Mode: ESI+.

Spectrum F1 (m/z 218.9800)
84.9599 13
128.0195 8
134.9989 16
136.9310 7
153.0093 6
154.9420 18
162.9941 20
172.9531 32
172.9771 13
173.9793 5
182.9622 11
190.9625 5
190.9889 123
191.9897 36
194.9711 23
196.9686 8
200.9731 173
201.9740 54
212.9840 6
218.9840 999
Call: Reads as inorganic or metal-containing ion. A better scan would help confirm this. It comes off at 0.2 min.

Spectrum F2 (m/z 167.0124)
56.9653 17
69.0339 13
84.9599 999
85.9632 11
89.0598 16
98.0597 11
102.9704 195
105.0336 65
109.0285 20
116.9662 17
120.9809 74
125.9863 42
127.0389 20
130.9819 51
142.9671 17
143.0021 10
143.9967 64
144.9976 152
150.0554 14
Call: Reads as inorganic or metal-containing ion. It comes off at 0.4 min.

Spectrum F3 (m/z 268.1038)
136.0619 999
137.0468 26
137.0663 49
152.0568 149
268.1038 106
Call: Tentatively Adenosine, Nc1ncnc2c1ncn2C1OC(CO)C(O)C1O (C10H13N5O4, [M+H]+). Likely class: Purine nucleosides. It comes off at 0.4 min.
Peak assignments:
  m/z 136.0619 C5H6N5+
  m/z 152.0568 C5H6N5O+
  m/z 268.1038 precursor
Ranked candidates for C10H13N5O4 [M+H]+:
  Adenosine, Nc1ncnc2c1ncn2C1OC(CO)C(O)C1O 0.68
  none of these 0.32

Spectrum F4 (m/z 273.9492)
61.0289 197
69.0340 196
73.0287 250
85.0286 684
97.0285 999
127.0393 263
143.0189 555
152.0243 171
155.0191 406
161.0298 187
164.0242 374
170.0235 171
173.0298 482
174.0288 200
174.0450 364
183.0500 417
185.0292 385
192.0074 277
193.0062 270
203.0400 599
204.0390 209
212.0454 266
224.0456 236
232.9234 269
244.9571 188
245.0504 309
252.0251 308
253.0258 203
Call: Reads as inorganic or metal-containing ion. A better scan would help confirm this. It comes off at 0.2 min.

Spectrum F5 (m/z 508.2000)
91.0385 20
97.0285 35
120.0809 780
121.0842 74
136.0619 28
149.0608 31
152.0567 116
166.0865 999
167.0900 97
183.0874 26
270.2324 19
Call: Fragments with one fitting formula: 120.0809 C8H10N+. Often a marker: 120.0809 (phenylalanine immonium); isomers are possible. It comes off at 0.5 min.

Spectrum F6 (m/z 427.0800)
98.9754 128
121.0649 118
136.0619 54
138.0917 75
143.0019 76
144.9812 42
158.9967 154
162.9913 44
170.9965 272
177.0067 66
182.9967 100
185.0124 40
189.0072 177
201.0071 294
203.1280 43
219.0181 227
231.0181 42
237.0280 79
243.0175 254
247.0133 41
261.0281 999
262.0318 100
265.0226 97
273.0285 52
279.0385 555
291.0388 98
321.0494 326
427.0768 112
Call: Fragments with one fitting formula: 138.0917 C8H12NO+. Formula candidates: C17H19N2O9S+ 0.23. It comes off at 0.4 min.

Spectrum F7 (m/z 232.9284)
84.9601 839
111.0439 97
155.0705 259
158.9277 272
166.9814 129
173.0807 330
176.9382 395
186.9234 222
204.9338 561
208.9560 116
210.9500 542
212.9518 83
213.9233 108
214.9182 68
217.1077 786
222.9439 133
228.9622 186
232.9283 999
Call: Reads as inorganic or metal-containing ion. It comes off at 0.1 min.

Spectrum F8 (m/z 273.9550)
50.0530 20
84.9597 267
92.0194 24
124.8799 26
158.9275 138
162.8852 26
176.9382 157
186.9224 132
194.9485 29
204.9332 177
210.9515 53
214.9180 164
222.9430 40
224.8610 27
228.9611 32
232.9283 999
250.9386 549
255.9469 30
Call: Reads as inorganic or metal-containing ion. It comes off at 0.2 min.

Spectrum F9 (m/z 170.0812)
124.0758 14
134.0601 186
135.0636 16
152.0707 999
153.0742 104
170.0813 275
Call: Likely pyridoxine, Cc1ncc(CO)c(CO)c1O (C8H11NO3, [M+H]+). Likely class: Pyridines and derivatives. It comes off at 0.4 min.
Peak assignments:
  m/z 134.0601 C8H8NO+ loss of 2 H2O
  m/z 152.0707 C8H10NO2+ loss of H2O
  m/z 170.0813 precursor
Ranked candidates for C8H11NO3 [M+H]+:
  pyridoxine, Cc1ncc(CO)c(CO)c1O 0.90
  none of these 0.10

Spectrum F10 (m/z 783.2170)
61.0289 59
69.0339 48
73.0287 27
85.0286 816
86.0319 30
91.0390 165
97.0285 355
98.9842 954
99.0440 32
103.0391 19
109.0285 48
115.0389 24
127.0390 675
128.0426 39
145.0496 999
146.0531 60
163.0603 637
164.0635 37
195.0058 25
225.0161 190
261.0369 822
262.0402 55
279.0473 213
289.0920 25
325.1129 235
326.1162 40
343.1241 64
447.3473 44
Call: Fragments with one fitting formula: 91.0390 C3H7O3+, 85.0286 C4H5O2+, 61.0289 C2H5O2+. It comes off at 0.3 min.

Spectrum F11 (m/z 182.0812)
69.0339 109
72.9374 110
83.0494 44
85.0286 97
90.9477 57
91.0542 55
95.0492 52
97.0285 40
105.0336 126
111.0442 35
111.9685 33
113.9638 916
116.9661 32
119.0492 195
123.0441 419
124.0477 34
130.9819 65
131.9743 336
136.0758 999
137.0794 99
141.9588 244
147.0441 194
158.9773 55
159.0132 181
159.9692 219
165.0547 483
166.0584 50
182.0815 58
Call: Likely Tyrosine, NC(Cc1ccc(O)cc1)C(=O)O (C9H11NO3, [M+H]+). It comes off at 0.4 min.
Peak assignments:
  m/z 69.0339 C4H5O+
  m/z 83.0494 C5H7O+ loss of C4H5NO2
  m/z 85.0286 C4H5O2+ loss of C5H7NO
  m/z 91.0542 C7H7+ benzyl/tropylium
  m/z 95.0492 C6H7O+ (piece *c1ccc(O)cc1)
  m/z 97.0285 C5H5O2+ loss of C4H7NO
  m/z 105.0336 C7H5O+ loss of C2H7NO2
  m/z 119.0492 C8H7O+ loss of CH5NO2
  m/z 123.0441 C7H7O2+ loss of C2H5NO
  m/z 136.0758 C8H10NO+ tyrosine immonium
  m/z 147.0441 C9H7O2+ loss of H2O + NH3
  m/z 165.0547 C9H9O3+ loss of NH3
  m/z 182.0815 precursor
Ranked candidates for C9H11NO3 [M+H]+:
  Tyrosine, NC(Cc1ccc(O)cc1)C(=O)O 0.75
  none of these 0.25

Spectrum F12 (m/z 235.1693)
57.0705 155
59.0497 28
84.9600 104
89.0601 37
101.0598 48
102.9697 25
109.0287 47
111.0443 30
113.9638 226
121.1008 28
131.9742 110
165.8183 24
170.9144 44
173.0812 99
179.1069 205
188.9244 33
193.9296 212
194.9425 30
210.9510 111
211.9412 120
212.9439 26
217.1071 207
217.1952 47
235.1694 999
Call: The ion is C15H23O2+. It comes off at 0.6 min.

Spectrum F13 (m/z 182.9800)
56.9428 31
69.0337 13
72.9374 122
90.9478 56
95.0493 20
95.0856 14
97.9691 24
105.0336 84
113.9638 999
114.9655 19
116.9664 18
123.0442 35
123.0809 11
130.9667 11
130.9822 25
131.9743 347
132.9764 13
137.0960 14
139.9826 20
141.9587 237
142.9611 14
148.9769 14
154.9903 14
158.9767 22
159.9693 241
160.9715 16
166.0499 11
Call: Reads as inorganic or metal-containing ion. It comes off at 0.5 min.

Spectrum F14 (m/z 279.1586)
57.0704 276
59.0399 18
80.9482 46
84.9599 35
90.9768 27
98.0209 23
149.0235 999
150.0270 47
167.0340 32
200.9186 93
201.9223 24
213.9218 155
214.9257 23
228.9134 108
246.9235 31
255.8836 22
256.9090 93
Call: C16H23O4+; most likely C16H22O4 as [M+H]+. No structure assigned. A better scan would help confirm this. It comes off at 0.1 min.
Peak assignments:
  m/z 57.0704 C4H9+
  m/z 149.0235 C8H5O3+
Ranked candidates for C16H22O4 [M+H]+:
  Octyl hydrogen phthalate, CCCCCCCCOC(=O)c1ccccc1C(=O)O 0.20
  Diisobutyl phthalate, CC(C)COC(=O)c1ccccc1C(=O)OCC(C)C 0.08
  Dibutyl phthalate, CCCCOC(=O)c1ccccc1C(=O)OCCCC 0.04
  2-Methyl butyl propyl phthalate, CCCOC(=O)c1ccccc1C(=O)OCC(C)CC 0.04
  none of these 0.64

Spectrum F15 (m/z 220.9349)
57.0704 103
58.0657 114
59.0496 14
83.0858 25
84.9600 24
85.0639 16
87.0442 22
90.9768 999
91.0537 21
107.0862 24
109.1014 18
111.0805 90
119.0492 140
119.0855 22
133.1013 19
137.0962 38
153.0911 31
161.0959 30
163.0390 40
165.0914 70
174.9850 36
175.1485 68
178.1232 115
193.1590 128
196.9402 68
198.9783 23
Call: Unknown. It comes off at 0.1 min.

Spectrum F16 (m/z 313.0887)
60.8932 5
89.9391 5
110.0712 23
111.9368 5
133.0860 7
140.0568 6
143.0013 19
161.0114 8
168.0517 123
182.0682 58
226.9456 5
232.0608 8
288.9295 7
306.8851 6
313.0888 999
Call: Best ion formula, uncertain: C12H18NaO8+. Another ion of the same compound would help confirm this. It comes off at 0.5 min.

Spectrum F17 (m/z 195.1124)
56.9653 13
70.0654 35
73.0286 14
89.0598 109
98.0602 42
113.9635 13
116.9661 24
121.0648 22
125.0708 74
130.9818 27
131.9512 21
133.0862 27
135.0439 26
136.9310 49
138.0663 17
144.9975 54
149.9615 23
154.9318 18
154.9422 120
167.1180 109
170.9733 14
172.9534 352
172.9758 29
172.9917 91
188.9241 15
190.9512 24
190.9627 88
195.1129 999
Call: Best ion formula, uncertain: C10H15N2O2+. A better scan would help confirm this. It comes off at 0.4 min.

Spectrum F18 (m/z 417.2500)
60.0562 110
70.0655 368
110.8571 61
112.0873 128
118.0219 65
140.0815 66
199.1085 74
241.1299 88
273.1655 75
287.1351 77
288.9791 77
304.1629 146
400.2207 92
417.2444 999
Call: Fragments with one fitting formula: 140.0815 C6H10N3O+, 70.0655 C4H8N+. Often a marker: 70.0655 (proline immonium); isomers are possible. It comes off at 0.5 min.

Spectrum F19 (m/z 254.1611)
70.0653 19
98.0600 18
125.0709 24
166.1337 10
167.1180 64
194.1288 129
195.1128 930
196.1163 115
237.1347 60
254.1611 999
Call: Tentatively Verpacamide A, NC(N)=NCCCC1NC(=O)C2CCCN2C1=O or a related isomer (C11H19N5O2, [M+H]+). Likely class: Carboxylic acids and derivatives. It comes off at 0.4 min.
Peak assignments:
  m/z 167.1180 C9H15N2O+ loss of C2H5N3O
  m/z 194.1288 C10H16N3O+ loss of CH4N2O
  m/z 195.1128 C10H15N2O2+ loss of CH5N3
  m/z 237.1347 C11H17N4O2+ loss of NH3
  m/z 254.1611 precursor
Ranked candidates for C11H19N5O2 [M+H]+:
  Verpacamide A, NC(N)=NCCCC1NC(=O)C2CCCN2C1=O 0.60
  none of these 0.40

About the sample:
Acquired on: Q Exactive
Preparation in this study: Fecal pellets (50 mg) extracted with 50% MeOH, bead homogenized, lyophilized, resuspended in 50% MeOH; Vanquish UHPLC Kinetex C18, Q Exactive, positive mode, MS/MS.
Run details: treatment: prebiotic diet (GOS and PDX); run type: medium control; material: food
Dataset: ONR RatStudy
MassIVE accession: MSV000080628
